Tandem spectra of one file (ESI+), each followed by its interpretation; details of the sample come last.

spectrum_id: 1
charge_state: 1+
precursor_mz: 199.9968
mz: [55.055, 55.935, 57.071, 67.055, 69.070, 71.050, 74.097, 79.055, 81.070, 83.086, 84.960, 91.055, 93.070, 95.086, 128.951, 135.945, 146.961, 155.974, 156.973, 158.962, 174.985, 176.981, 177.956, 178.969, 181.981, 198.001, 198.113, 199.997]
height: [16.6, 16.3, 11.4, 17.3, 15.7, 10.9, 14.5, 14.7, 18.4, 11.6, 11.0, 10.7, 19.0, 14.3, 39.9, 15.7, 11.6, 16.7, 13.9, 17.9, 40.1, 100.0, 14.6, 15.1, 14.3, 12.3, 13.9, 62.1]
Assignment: Reads as iron adduct ion (FeC2H9N4O2Na+). RT 1.1 min.

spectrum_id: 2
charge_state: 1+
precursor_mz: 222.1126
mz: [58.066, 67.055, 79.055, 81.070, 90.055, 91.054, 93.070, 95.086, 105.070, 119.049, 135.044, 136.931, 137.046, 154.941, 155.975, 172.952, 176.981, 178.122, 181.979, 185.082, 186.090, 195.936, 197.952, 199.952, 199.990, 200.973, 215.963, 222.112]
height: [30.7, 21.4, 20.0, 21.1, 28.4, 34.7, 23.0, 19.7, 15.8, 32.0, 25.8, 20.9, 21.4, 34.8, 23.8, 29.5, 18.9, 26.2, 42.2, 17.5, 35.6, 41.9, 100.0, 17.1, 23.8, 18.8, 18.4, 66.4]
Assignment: Ion formula probably C12H16NO3+. This scan alone may not settle the call. RT 1.1 min.

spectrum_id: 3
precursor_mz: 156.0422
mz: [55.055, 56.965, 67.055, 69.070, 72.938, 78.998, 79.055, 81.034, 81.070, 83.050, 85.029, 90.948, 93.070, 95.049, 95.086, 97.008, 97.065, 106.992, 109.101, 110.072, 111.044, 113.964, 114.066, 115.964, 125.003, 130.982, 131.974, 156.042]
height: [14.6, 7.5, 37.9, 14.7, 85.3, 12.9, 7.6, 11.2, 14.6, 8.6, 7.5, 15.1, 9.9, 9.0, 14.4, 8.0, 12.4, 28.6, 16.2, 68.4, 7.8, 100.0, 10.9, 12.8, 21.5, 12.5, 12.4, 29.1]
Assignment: By mass alone: 111.044 C6H7O2+, 95.049 C6H7O+, 85.029 C4H5O2+, 83.050 C5H7O+, 81.034 C5H5O+, 79.055 C6H7+. RT 1.1 min.

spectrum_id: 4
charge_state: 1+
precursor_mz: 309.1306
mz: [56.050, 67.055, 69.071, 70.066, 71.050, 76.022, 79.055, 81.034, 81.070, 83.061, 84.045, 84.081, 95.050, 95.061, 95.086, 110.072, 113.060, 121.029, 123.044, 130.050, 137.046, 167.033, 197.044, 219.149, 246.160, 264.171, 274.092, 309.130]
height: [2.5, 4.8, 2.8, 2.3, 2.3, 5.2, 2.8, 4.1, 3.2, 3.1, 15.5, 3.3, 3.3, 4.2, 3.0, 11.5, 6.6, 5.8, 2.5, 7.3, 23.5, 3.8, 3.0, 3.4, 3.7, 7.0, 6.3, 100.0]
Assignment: Ion formula probably C11H21N2O8+. This scan alone may not settle the call. RT 1.1 min.
Ranked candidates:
- 0.06 5-N-Acetyl-2-deoxy-2,3-didehydro-neuraminic acid, CC(=O)NC1C(O)C=C(C(=O)O)OC1C(O)C(O)CO as [M+NH4]+
- 0.05 CC(=O)NC1C(O)CC(O)(C(=O)O)OC1C(O)C(O)CN as [M+H]+
- 0.89 something else
Peaks:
- 56.050 = C3H6N+
- 67.055 = C5H7+
- 69.071 = C5H9+
- 70.066 = C4H8N+
- 71.050 = C4H7O+
- 79.055 = C6H7+
- 81.034 = C5H5O+
- 81.070 = C6H9+
- 83.061 = C4H7N2+
- 84.045 = C4H6NO+
- 84.081 = C5H10N+
- 95.050 = C6H7O+
- 95.061 = C5H7N2+
- 95.086 = C7H11+
- 113.060 = C6H9O2+ loss of C5H12N2O6
- 121.029 = C7H5O2+ loss of C4H16N2O6
- 123.044 = C7H7O2+ loss of C4H14N2O6
- 130.050 = C5H8NO3+ loss of C6H13NO5
- 167.033 = C8H7O4+ loss of C3H14N2O4
- 197.044 = C9H9O5+ loss of C2H12N2O3
- 274.092 = C11H16NO7+ loss of H2O + NH3
- 309.130 = C11H21N2O8+ precursor

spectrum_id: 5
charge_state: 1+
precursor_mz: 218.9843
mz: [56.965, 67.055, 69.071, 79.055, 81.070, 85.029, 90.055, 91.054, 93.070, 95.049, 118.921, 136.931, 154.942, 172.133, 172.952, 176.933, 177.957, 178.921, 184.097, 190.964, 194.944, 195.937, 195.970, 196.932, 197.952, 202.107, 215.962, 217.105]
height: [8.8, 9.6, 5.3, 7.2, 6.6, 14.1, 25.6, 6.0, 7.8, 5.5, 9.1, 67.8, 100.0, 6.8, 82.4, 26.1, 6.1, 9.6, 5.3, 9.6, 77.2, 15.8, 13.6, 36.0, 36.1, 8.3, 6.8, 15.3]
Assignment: Likely inorganic or metal-containing ion. RT 1.1 min.

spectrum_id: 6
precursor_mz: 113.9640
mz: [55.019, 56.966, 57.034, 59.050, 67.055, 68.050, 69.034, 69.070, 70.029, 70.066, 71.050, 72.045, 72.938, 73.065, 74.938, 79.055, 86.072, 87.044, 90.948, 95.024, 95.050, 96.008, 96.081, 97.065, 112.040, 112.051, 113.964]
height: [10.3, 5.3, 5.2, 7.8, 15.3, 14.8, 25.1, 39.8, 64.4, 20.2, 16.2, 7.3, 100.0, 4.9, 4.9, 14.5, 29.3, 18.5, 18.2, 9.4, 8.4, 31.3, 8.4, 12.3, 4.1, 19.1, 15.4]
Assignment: Not annotated. RT 1.0 min.

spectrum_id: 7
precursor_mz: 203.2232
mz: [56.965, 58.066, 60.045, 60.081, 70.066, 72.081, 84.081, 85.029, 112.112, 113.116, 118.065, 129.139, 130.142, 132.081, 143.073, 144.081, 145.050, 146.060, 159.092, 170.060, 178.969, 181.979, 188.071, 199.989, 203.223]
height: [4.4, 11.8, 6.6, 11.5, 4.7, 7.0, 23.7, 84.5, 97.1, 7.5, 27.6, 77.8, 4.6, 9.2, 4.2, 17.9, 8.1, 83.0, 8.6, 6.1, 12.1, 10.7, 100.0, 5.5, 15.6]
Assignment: The ion is C10H27N4+. Much of the strong signal is not assigned to this ion. RT 1.0 min.

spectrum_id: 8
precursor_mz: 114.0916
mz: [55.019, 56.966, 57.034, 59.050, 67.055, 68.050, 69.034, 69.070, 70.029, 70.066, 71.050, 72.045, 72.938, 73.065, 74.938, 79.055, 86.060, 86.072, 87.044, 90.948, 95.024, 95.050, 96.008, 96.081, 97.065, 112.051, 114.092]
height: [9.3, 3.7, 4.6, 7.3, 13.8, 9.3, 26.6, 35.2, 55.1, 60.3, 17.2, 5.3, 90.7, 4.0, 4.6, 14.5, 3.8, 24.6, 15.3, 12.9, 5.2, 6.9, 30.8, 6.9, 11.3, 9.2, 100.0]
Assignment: Ion C6H12NO+, likely [M+H]+ of C6H11NO; structure open. RT 1.0 min.
Ranked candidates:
- 0.27 Caprolactam, OC1=NCCCCC1 as [M+H]+
- 0.04 Aminocaproic acid, NCCCCCC(=O)O as [M+H-H2O]+
- 0.69 something else
Peaks:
- 55.019 = C3H3O+ loss of C3H9N
- 57.034 = C3H5O+ loss of C3H7N
- 59.050 = C3H7O+ loss of C3H5N
- 67.055 = C5H7+ loss of CH5NO
- 68.050 = C4H6N+ loss of C2H6O
- 69.034 = C4H5O+ loss of C2H7N
- 69.070 = C5H9+ loss of CH3NO
- 70.029 = C3H4NO+ loss of C3H8
- 70.066 = C4H8N+ loss of C2H4O
- 71.050 = C4H7O+ loss of C2H5N
- 72.045 = C3H6NO+ loss of C3H6
- 73.065 = C4H9O+ loss of C2H3N
- 79.055 = C6H7+ loss of H2O + NH3
- 86.060 = C4H8NO+ loss of C2H4
- 96.081 = C6H10N+ loss of H2O
- 97.065 = C6H9O+ loss of NH3
- 114.092 = C6H12NO+ precursor

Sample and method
Source: Mus musculus
MS platform: Q Exactive
Run details: treatment: vehicle; method: C8 column, positive mode, Q Exactive; extract: methanol-water (1:1); latitude and longitude as deposited: 35.19 N, 97.44 W; material: heart slices
Title: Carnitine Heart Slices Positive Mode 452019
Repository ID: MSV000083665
